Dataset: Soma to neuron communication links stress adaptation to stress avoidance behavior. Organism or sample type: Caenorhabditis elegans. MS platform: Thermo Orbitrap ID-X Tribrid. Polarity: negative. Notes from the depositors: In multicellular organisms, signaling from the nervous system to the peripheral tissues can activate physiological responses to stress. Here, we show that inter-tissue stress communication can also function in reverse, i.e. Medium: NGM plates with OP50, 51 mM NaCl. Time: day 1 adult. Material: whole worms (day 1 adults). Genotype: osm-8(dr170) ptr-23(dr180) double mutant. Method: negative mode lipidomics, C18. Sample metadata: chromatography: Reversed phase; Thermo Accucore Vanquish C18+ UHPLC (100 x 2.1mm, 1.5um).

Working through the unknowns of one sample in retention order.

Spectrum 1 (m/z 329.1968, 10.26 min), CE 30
m/z 59.0138 (I 100) [C2H3O2-], m/z 87.0089 (I 16) [C3H3O3-], m/z 79.8736 (I 16), m/z 259.2545 (I 15), m/z 274.9624 (I 15), m/z 96.9975 (I 14)
Result: Ion formula probably C17H29O6-. The spectrum may be mixed.

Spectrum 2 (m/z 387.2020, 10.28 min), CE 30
m/z 59.0139 (I 100) [C2H3O2-], m/z 387.2026 (I 41) [C19H31O8- (precursor)], m/z 87.0091 (I 27) [C3H3O3-], m/z 292.0836 (I 15), m/z 87.0455 (I 15) [C4H7O2-], m/z 96.9722 (I 15), m/z 146.0538 (I 14), m/z 92.1269 (I 14)
Result: Ion formula probably C19H31O8-. The spectrum may be mixed.

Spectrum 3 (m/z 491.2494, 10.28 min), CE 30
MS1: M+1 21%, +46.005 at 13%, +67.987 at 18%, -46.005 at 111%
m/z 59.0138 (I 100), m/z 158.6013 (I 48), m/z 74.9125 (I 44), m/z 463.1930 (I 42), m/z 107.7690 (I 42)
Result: Ion formula probably C23H39O11-. Another ion of the same compound would help confirm this. Some main peaks are unassigned, so the spectrum may be mixed.

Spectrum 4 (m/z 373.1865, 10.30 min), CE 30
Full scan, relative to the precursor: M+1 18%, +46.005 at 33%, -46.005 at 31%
m/z 59.0138 (I 100) [C2H3O2-], m/z 313.1679 (I 24), m/z 373.1884 (I 20) [C18H29O8- (precursor)], m/z 244.7554 (I 14), m/z 136.8866 (I 14), m/z 71.0604 (I 12), m/z 99.0455 (I 12) [C5H7O2-]
Result: The ion is C18H29O8-. A better scan would help confirm this.

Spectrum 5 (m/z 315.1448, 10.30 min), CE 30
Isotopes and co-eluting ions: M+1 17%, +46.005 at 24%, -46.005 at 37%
m/z 59.0138 (I 100) [C2H3O2-], m/z 315.1449 (I 37) [C15H23O7- (precursor)], m/z 87.0087 (I 31) [C3H3O3-], m/z 74.6007 (I 14), m/z 160.4556 (I 13), m/z 156.4828 (I 13)
Result: Ion formula probably C15H23O7-.

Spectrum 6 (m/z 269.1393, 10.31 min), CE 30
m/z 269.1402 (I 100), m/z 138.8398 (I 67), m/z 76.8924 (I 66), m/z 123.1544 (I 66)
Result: Ion formula probably C14H21O5-. A better scan would help confirm this. The spectrum may be mixed.

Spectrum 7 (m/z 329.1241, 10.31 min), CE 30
m/z 59.0137 (I 100) [C2H3O2-], m/z 87.0090 (I 34) [C3H3O3-], m/z 143.0722 (I 29) [C7H11O3- (loss of C8H10O5)], m/z 311.2191 (I 26), m/z 295.2309 (I 22), m/z 313.6664 (I 22), m/z 67.0634 (I 19)
Result: The ion is C15H21O8-. A better scan would help confirm this. The spectrum may be mixed.

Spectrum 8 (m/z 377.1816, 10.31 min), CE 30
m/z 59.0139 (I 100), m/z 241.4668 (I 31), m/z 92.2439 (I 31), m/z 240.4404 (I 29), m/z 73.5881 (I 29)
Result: The ion is C17H29O9-. Another ion of the same compound would help confirm this. Some main peaks are unassigned, so the spectrum may be mixed. The spectrum may be mixed.

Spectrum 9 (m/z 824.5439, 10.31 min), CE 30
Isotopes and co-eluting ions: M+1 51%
m/z 305.2491 (I 100) [C20H33O2-], m/z 281.2499 (I 51), m/z 254.2936 (I 20), m/z 115.4612 (I 17)
Result: Tentatively the lipid PS 39:4 (C45H80NO10P, [M-H]-).

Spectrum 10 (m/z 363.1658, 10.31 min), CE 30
m/z 59.0137 (I 100) [C2H3O2-], m/z 113.0612 (I 25) [C6H9O2-], m/z 57.0347 (I 21) [C3H5O-], m/z 183.1897 (I 19), m/z 73.0295 (I 19) [C3H5O2-], m/z 186.2214 (I 19), m/z 188.8656 (I 19)
Result: Ion formula probably C16H27O9-. The spectrum may be mixed.

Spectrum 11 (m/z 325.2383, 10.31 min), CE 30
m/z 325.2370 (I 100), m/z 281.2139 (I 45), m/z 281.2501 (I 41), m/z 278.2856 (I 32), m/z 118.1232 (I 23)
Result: Ion formula probably C19H33O4-. A better scan would help confirm this. The spectrum may be mixed.

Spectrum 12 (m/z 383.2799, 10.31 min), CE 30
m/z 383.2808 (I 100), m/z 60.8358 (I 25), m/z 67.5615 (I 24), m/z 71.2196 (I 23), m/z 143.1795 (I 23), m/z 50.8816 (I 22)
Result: Ion formula probably C22H39O5-. A better scan would help confirm this. The spectrum may be mixed.

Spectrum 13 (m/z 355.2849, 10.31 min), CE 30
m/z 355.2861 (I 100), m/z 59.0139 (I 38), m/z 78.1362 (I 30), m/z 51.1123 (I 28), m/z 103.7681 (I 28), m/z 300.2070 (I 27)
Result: The ion is C21H39O4-. A better scan would help confirm this. The spectrum may be mixed.

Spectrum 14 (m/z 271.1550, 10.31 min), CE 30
m/z 59.0136 (I 100) [C2H3O2-], m/z 271.1550 (I 85) [C14H23O5- (precursor)], m/z 87.0090 (I 73) [C3H3O3- (loss of C11H20O2)], m/z 227.1303 (I 61), m/z 73.0294 (I 47) [C3H5O2- (loss of C11H18O3)]
Result: Ion formula probably C14H23O5-. A better scan would help confirm this. The spectrum may be mixed.

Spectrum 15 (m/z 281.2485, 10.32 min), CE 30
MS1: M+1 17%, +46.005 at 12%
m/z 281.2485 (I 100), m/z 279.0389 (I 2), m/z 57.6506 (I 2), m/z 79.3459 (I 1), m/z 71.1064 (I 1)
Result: Ion formula probably C18H33O2-. A better scan would help confirm this.

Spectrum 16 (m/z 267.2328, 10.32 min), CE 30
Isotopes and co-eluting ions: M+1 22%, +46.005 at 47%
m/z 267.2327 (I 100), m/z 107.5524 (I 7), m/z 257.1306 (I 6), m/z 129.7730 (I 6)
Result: The ion is C17H31O2-. A better scan would help confirm this.

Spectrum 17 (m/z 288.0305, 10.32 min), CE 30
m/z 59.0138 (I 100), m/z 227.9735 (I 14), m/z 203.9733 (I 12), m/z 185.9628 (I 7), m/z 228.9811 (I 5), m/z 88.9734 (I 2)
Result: Ranked ion formulas (unconfirmed): C11H12Cl2N3O2- (score 0.09, explains 80%). The spectrum may be mixed.

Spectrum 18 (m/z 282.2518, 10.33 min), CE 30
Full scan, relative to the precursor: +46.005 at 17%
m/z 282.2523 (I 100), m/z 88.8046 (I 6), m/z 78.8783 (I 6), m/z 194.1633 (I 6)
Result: Ion formula probably C18H33O2-. The selected precursor is its M+1 isotope peak.

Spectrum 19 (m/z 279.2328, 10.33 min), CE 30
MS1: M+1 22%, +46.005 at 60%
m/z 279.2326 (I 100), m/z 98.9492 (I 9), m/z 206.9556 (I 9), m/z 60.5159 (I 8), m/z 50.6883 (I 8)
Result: The ion is C18H31O2-. May be an in-source fragment.
